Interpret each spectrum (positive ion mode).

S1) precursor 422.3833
[57.0704, 167] "C4H9+" / [71.0858, 209] "C5H11+" / [85.1012, 136] "C6H13+" / [89.0597, 1000] / [90.0631, 43] / [90.9766, 49] / [107.0704, 46] "C4H11O3+" / [133.0862, 391] / [151.0965, 61] "C6H15O4+" / [177.1124, 52] / [195.1230, 329] "C8H19O5+" / [405.3568, 86] "C23H49O5+ loss of NH3" / [406.3606, 35]
Interpretation: [M+NH4]+ of C23H48O5; a weak lead is 2-[2-[2-(2-pentadecoxyethoxy)ethoxy]ethoxy]ethanol, CCCCCCCCCCCCCCCOCCOCCOCCOCCO or something close to it. Likely class: Organooxygen compounds. Elutes at 7.0 min.
Chance of each structure for C23H48O5 [M+NH4]+: 2-[2-[2-(2-pentadecoxyethoxy)ethoxy]ethoxy]ethanol, CCCCCCCCCCCCCCCOCCOCCOCCOCCO 0.70; none of these 0.30

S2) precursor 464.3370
[57.0703, 548] "C4H9+" / [69.0702, 124] "C5H9+" / [71.0858, 747] "C5H11+" / [83.0856, 175] "C6H11+" / [85.1013, 729] "C6H13+" / [90.9767, 105] / [97.1012, 212] "C7H13+" / [123.1171, 121] "C9H15+" / [133.0861, 97] / [137.1326, 141] "C10H17+" / [141.1276, 1000] "C9H17O+" / [149.0236, 465] "C8H5O3+" / [155.1431, 938] "C10H19O+" / [156.1465, 87]
Interpretation: Tentative composition C27H46NO5+. Elutes at 7.0 min.

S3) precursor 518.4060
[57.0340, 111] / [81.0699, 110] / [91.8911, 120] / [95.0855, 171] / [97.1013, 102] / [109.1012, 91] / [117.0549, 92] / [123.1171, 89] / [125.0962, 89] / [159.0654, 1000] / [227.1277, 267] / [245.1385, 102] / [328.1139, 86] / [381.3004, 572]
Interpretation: Fragments with one fitting formula: 159.0654 C7H11O4+, 125.0962 C8H13O+, 123.1171 C9H15+, 117.0549 C5H9O3+, 109.1012 C8H13+, 97.1013 C7H13+, 95.0855 C7H11+, 81.0699 C6H9+, 57.0340 C3H5O+. Tentative formulas, best first: C28H56NO7+ (63% of fragment height). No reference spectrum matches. Elutes at 7.1 min.

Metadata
Species: Homo sapiens
Mass spectrometer: Q Exactive
Preparation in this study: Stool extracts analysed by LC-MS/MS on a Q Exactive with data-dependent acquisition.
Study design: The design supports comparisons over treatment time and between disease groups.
Material: feces
Clinical group: inflammatory bowel disease
Time: week 6
Study: Untargeted Metabolomics Samples UCSD
Repository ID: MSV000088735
